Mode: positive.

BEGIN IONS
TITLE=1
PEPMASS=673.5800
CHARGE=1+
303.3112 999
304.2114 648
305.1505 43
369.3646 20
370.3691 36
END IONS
Ion formula probably C45H76NaO2+. The selected precursor is its M+2 isotope peak. Elutes at 28.6 min.

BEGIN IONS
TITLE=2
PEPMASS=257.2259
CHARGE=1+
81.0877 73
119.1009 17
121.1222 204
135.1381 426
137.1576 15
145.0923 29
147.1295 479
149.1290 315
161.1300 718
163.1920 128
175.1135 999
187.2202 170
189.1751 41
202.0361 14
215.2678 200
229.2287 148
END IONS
Composition C19H29+; not identified further. A better scan would help confirm this. Some main peaks are unassigned, so the spectrum may be mixed. Elutes at 28.6 min.

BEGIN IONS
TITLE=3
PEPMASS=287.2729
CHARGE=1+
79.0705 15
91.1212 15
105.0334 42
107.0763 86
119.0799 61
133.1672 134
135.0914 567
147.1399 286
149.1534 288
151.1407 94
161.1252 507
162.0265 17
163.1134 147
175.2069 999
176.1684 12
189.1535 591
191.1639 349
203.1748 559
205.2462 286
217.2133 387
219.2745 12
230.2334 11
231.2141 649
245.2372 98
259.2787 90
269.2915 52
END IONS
Composition C21H35+; not identified further. A better scan would help confirm this. Some main peaks are unassigned, so the spectrum may be mixed. Elutes at 28.6 min.

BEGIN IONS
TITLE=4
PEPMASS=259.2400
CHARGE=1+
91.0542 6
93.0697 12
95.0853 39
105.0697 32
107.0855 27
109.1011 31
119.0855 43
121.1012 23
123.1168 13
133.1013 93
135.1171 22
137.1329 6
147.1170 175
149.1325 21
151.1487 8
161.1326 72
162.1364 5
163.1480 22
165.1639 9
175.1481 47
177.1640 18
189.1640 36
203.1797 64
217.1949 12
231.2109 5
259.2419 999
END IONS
Fragments with one fitting formula: 165.1639 C12H21+, 163.1480 C12H19+, 123.1168 C9H15+, 109.1011 C8H13+, 107.0855 C8H11+, 105.0697 C8H9+, 95.0853 C7H11+, 93.0697 C7H9+. No formula scored well. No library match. Elutes at 28.6 min.

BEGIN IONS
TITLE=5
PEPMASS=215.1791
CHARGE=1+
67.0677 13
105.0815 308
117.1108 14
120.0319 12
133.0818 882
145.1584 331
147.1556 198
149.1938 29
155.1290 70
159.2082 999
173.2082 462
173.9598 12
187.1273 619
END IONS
No formula scored well. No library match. Elutes at 28.6 min.

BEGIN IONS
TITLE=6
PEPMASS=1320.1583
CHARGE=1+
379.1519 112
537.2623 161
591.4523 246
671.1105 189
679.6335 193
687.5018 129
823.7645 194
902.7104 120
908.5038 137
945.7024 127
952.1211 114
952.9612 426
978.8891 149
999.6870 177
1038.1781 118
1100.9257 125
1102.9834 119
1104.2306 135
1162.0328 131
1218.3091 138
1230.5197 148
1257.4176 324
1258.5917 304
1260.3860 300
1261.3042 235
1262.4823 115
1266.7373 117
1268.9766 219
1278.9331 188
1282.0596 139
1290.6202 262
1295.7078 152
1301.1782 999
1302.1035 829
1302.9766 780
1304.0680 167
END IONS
Composition C90H152NaO4+; not identified further. This ion alone may not settle the call. Elutes at 28.7 min.

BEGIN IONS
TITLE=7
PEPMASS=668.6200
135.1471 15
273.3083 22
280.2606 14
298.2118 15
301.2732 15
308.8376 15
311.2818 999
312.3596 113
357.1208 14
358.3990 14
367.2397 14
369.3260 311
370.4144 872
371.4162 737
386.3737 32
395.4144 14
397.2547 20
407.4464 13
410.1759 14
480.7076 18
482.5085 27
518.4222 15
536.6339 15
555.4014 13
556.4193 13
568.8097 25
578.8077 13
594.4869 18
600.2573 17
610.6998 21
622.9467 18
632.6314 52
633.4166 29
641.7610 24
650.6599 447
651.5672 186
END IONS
Ion formula probably C41H82NO5+. A better scan would help confirm this. Elutes at 28.7 min.

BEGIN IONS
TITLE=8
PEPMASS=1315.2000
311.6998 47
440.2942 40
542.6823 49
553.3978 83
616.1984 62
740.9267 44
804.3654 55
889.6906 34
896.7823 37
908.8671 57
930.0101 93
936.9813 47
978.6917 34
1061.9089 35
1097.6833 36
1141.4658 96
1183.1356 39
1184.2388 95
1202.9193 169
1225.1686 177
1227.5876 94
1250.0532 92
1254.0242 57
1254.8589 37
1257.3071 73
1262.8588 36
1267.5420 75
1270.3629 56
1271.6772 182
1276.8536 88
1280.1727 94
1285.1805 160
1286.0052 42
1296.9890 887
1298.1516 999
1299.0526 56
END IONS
Composition C90H156NO4+; not identified further. This ion alone may not settle the call. Elutes at 28.7 min.

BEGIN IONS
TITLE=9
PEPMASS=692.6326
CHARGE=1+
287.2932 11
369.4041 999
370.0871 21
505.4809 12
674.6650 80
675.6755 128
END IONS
Ion formula probably C47H82NO2+. Some main peaks are unassigned, so the spectrum may be mixed. Elutes at 28.7 min.

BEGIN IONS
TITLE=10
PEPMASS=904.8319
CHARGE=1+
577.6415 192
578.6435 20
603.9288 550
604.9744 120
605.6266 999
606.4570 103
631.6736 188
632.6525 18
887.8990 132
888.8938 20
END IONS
Composition C57H110NO6+; not identified further. A better scan would help confirm this. Elutes at 28.7 min.

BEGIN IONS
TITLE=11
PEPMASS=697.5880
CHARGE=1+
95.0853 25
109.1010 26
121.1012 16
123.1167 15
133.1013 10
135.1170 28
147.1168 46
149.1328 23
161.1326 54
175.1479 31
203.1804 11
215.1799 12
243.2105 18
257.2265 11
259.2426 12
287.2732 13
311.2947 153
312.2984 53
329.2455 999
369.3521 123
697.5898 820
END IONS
Ion C47H78NaO2+, likely [M+Na]+ of C47H78O2; structure open. Likely class: Steroids and steroid derivatives. Elutes at 28.7 min.
Peak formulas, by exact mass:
147.1168 = C11H15+
161.1326 = C12H17+
311.2947 = C20H39O2+
329.2455 = C20H34NaO2+
369.3521 = C27H45+
697.5898 = C47H78NaO2+ precursor

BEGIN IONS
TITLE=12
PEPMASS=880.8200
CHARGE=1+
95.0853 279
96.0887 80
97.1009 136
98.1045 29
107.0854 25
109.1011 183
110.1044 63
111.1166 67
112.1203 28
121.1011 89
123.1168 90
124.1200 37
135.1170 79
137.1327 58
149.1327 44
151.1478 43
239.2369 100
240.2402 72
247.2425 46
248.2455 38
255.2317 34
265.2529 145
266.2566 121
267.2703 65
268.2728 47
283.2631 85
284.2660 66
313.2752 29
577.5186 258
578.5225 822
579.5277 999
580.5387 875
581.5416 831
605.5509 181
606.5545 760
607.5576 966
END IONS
Composition C55H108NO6+; not identified further. The selected precursor is its M+2 isotope peak. Elutes at 28.8 min.

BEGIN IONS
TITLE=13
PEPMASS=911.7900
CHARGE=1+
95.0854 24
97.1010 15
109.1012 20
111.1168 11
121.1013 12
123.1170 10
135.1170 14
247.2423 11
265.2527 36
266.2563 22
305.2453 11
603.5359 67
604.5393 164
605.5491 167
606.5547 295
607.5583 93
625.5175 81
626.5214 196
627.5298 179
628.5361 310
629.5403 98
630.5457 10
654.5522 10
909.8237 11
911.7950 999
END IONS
Ion formula probably C57H106NaO6+. The selected precursor is its M+2 isotope peak. Elutes at 28.8 min.

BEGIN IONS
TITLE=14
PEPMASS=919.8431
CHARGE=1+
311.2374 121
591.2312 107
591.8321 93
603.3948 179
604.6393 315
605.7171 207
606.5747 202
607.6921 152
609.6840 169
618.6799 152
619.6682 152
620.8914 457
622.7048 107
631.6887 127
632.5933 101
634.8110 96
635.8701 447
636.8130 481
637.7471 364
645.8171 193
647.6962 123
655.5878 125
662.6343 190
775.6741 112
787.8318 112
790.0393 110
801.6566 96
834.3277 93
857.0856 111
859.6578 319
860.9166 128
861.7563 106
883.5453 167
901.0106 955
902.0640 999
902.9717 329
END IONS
Ion formula probably C57H111N2O6+. This ion alone may not settle the call. Elutes at 28.8 min.

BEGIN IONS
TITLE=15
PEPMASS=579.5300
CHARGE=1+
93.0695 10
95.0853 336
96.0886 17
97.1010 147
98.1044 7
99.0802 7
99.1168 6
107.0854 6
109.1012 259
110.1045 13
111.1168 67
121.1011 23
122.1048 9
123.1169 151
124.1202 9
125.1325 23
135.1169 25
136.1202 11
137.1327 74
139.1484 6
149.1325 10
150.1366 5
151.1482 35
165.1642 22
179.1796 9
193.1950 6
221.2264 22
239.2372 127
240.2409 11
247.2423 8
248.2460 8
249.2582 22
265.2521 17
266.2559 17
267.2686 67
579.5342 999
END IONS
Fragments with one fitting formula: 165.1642 C12H21+, 151.1482 C11H19+, 137.1327 C10H17+, 135.1169 C10H15+, 125.1325 C9H17+, 123.1169 C9H15+, 121.1011 C9H13+, 111.1168 C8H15+, 109.1012 C8H13+, 97.1010 C7H13+, 95.0853 C7H11+. No formula scored well. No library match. Elutes at 28.9 min.

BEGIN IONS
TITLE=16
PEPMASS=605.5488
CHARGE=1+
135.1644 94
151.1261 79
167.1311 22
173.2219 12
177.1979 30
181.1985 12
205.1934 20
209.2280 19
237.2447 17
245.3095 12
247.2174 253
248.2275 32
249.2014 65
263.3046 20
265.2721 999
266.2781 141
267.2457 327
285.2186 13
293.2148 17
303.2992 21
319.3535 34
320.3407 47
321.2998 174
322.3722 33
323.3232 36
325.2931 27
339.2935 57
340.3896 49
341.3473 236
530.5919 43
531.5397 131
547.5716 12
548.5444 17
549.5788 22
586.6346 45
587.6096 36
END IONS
Composition C39H73O4+; not identified further. A better scan would help confirm this. Elutes at 28.9 min.

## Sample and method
Species: Homo sapiens
Acquired on: LTQ Velos ETD
Study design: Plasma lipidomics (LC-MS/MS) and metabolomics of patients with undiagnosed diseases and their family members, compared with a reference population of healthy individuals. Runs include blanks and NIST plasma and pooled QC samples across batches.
Material: blood plasma
Method: LC-MS/MS lipidomics, positive mode
Data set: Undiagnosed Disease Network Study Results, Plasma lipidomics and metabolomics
